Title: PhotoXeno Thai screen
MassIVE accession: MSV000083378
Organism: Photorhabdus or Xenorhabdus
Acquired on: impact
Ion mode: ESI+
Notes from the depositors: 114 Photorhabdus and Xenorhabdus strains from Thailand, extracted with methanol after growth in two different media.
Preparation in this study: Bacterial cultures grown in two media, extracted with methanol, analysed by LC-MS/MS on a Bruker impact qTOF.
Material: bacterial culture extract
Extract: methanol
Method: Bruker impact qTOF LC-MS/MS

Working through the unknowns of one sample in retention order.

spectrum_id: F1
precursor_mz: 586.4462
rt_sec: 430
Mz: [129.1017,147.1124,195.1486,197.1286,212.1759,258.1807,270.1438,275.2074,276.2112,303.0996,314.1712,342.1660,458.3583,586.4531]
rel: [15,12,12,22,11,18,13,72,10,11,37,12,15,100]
Unknown.

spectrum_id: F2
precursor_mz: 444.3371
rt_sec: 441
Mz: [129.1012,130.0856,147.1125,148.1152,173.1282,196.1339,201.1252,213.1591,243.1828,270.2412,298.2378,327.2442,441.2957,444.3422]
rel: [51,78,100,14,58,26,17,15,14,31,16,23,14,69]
Unknown.

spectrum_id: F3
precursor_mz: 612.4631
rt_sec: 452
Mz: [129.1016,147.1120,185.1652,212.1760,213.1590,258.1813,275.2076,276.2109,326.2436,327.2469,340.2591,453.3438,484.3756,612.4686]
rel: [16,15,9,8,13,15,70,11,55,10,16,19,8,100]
Not annotated.

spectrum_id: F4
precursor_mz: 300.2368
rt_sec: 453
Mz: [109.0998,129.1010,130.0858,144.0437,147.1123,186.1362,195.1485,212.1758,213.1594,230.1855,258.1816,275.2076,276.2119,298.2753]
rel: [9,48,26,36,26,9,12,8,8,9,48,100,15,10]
Unassigned.

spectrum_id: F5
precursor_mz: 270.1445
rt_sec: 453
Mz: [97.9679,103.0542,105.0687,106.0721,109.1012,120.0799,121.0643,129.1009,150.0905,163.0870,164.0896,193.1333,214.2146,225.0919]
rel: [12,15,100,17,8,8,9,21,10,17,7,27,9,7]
Ion C17H20NO2+, likely [M+H]+ of C17H19NO2; structure open. This scan alone may not settle the call.
Peaks:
225.0919 = C15H13O2+ loss of C2H7N
150.0905 = C9H12NO+
121.0643 = C8H9O+
120.0799 = C8H10N+
109.1012 = C8H13+
105.0687 = C8H9+
103.0542 = C8H7+
Structure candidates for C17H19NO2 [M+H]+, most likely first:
1-(4-methoxyphenyl)-2-(2-phenylethylamino)ethanone, COc1ccc(C(=O)CNCCc2ccccc2)cc1 0.26
1-(3-methoxyphenyl)-2-(2-phenylethylamino)ethanone, COc1cccc(C(=O)CNCCc2ccccc2)c1 0.13
not listed 0.61

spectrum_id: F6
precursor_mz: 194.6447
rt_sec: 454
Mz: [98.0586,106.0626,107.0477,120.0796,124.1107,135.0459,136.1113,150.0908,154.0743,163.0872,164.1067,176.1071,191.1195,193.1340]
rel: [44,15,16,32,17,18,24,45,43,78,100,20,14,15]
No confident match or formula.

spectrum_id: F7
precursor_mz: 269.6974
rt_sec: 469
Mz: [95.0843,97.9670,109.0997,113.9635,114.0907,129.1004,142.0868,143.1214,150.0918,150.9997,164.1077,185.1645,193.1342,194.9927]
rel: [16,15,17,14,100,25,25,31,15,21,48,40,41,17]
Unknown.

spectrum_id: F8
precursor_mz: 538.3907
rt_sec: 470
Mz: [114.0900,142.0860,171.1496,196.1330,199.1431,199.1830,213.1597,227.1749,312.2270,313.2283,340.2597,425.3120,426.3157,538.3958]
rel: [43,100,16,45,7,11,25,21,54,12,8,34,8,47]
Ion formula probably C28H52N5O5+.
Peaks:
538.3958 = precursor
340.2597 = C18H34N3O3+
312.2270 = C16H30N3O3+
227.1749 = C12H23N2O2+
213.1597 = C11H21N2O2+
199.1431 = C10H19N2O2+
196.1330 = C11H18NO2+
171.1496 = C9H19N2O+
142.0860 = C7H12NO2+
114.0900 = C6H12NO+

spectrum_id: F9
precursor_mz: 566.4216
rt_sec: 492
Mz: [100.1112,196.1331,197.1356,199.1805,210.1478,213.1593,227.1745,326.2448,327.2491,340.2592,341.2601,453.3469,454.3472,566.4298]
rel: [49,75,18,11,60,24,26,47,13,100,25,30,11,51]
Ion formula probably C30H56N5O5+.
Peaks:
566.4298 = precursor
453.3469 = C29H45N2O2+
340.2592 = C18H34N3O3+
326.2448 = C17H32N3O3+
227.1745 = C12H23N2O2+
213.1593 = C11H21N2O2+
210.1478 = C12H20NO2+
199.1805 = C11H23N2O+
196.1331 = C11H18NO2+
100.1112 = C6H14N+

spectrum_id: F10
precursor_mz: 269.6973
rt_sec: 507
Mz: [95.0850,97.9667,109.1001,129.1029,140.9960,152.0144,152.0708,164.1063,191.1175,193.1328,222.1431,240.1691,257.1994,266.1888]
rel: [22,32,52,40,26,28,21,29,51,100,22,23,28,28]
Unassigned.

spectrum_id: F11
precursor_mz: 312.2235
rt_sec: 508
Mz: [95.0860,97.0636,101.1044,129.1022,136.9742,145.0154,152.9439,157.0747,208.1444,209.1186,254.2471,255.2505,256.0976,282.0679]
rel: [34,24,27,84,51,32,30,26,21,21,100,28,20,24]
Low-mass fragments fit 95.0860 C7H11+.

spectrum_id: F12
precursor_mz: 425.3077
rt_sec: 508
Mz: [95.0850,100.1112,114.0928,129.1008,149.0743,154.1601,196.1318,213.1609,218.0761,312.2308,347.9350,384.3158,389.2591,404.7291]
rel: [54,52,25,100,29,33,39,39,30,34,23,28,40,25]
Low-mass fragments fit 100.1112 C6H14N+.

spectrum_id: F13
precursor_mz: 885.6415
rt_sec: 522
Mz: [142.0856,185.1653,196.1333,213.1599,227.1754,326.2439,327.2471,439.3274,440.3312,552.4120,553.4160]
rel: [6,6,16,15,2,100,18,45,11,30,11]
Ion C48H85N8O7+, likely [M+H]+ of C48H84N8O7; structure open.
Peaks:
213.1599 = C11H21N2O2+
196.1333 = C11H18NO2+
185.1653 = C10H21N2O+
142.0856 = C7H12NO2+
Structure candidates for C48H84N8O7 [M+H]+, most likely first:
CNC(C(=O)NC(C(=O)N(C)C(C(=O)N(C)C(C(=O)NC(C(=O)N(C)C(C(=O)N(C)C(C(=O)NCCc1ccccc1)C(C)C)C(C)C)C(C)C)C(C)C)C(C)C)C(C)C)C(C)C 0.19
CNC(C(=O)NC(C(=O)N(C)C(C(=O)N(C)C(C(=O)N(C)C(C(=O)NC(C(=O)N(C)C(C(=O)NCCc1ccccc1)C(C)C)C(C)C)C(C)C)C(C)C)C(C)C)C(C)C)C(C)C (in silico) 0.16
not listed 0.65

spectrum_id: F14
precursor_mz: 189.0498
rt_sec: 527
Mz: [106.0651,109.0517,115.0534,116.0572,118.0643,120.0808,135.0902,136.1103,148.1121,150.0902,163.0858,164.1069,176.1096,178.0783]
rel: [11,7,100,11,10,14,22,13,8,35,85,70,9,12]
No confident match or formula.

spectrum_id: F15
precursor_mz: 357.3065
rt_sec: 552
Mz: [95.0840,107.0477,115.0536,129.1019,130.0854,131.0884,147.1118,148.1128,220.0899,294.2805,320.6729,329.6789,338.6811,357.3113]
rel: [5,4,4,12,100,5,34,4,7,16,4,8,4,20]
[M+H]+ of C20H40N2O3; a weak lead is Lys-C14:0, CCCCCCCCCCCCCC(=O)NC(CCCCN)C(=O)O or something close to it. Class: Carboxylic acids and derivatives.
Peaks:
357.3113 = precursor
294.2805 = C19H36NO+ loss of CH5NO2
147.1118 = C6H15N2O2+
130.0854 = C6H12NO2+
107.0477 = C7H7O+
95.0840 = C7H11+
Structure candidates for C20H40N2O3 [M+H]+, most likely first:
Lys-C14:0, CCCCCCCCCCCCCC(=O)NC(CCCCN)C(=O)O 0.18
not listed 0.82

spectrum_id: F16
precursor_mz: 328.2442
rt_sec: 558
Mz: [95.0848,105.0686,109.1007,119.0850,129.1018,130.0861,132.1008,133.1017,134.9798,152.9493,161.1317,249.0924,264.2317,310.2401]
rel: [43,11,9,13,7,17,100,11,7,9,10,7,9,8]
Ranked ion formulas (unconfirmed): C18H34NO4+ (score 0.42, explains 73%).

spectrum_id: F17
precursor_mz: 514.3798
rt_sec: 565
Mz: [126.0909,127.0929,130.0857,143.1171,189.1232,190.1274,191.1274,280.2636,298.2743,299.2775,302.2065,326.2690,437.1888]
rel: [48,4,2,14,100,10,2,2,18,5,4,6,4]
Ranked ion formulas (unconfirmed): C27H52N3O6+ (score 0.13, explains 79%).

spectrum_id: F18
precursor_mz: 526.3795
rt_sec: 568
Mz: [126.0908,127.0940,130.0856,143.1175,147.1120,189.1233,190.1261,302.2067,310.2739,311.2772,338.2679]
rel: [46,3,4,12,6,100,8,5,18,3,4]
Ion formula probably C28H52N3O6+.
Peaks:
338.2679 = C20H36NO3+
310.2739 = C19H36NO2+
302.2067 = C14H28N3O4+
189.1233 = C8H17N2O3+
147.1120 = C6H15N2O2+
143.1175 = C7H15N2O+
126.0908 = C7H12NO+

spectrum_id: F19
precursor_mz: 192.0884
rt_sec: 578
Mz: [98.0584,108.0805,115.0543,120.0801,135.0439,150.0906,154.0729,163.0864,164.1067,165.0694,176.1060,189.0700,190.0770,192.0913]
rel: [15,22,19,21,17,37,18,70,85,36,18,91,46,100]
Unassigned.

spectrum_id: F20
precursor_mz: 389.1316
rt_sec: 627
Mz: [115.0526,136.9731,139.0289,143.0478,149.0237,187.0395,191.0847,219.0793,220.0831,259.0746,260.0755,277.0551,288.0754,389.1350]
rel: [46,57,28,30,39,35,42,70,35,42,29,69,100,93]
Ranked ion formulas (unconfirmed): C20H25N2O2S2+ (score 0.09, explains 96%).

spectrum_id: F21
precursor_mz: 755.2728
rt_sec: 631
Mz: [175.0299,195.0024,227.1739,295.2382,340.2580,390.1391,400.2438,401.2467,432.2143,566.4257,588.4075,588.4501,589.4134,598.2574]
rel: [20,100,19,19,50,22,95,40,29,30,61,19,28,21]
Unknown.

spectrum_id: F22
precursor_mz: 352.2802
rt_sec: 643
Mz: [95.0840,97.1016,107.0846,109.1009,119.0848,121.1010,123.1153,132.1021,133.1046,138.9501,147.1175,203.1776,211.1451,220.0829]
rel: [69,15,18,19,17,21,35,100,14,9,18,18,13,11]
Ion formula probably C21H38NO3+.
Peaks:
203.1776 = C15H23+
147.1175 = C11H15+
132.1021 = C6H14NO2+
123.1153 = C9H15+
121.1010 = C9H13+
119.0848 = C9H11+
109.1009 = C8H13+
107.0846 = C8H11+
97.1016 = C7H13+
95.0840 = C7H11+

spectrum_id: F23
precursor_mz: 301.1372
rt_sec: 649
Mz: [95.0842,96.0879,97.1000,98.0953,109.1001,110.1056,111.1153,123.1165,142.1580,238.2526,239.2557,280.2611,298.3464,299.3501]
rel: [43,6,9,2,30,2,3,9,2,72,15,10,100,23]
Ion formula probably C16H22NaO4+. Much of the strong signal is not assigned to this ion.

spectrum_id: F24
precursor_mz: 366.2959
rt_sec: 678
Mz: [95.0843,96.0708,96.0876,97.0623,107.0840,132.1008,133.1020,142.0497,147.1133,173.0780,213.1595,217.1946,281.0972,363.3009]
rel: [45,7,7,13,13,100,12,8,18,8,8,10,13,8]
Ion C22H40NO3+, likely [M+H]+ of C22H39NO3; structure open.
Peaks:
217.1946 = C16H25+
142.0497 = C6H8NO3+
132.1008 = C6H14NO2+
107.0840 = C8H11+
97.0623 = C6H9O+
95.0843 = C7H11+

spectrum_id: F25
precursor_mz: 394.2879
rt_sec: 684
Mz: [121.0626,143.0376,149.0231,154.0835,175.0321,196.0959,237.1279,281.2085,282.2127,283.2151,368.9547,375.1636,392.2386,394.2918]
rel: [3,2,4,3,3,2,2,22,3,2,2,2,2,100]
Ion C21H41NNaO4+, likely [M+Na]+ of C21H41NO4; structure open. Class: Carboxylic acids and derivatives. This scan alone may not settle the call.
Structure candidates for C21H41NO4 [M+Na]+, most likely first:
CCCCCCCCCCCCC(O)CC(=O)NC(CC(C)C)C(=O)O (in silico) 0.13
not listed 0.87

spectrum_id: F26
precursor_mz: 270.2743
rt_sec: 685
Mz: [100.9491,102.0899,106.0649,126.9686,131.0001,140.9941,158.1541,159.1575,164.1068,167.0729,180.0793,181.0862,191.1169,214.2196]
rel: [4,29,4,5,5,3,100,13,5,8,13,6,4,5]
Ion C17H36NO+, likely [M+H]+ of C17H35NO; structure open. This scan alone may not settle the call.
Peaks:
158.1541 = C9H20NO+
102.0899 = C5H12NO+
Structure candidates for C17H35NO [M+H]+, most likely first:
N-octylnonanamide, CCCCCCCCNC(=O)CCCCCCCC 0.10
N-(2-ethylhexyl)-3,5,5-trimethylhexanamide, CCCCC(CC)CNC(=O)CC(C)CC(C)(C)C 0.07
7-methyl-N-octyloctanamide, CCCCCCCCNC(=O)CCCCCC(C)C 0.05
not listed 0.78

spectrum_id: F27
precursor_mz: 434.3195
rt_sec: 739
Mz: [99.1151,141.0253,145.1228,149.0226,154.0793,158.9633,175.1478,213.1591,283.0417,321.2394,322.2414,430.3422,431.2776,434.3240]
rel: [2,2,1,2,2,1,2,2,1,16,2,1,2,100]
Ion C24H45NNaO4+, likely [M+Na]+ of C24H45NO4; structure open. Class: Carboxylic acids and derivatives. This ion alone may not settle the call.
Peaks:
434.3240 = precursor
175.1478 = C13H19+
145.1228 = C8H17O2+
99.1151 = C7H15+

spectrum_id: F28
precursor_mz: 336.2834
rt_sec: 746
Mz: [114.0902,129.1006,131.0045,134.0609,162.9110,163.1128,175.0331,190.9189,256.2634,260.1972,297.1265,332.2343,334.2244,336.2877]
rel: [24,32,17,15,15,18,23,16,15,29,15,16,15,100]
Ion formula C19H39NNaO2+; adduct and structure open. This ion alone may not settle the call. Much of the strong signal is not assigned to this ion.
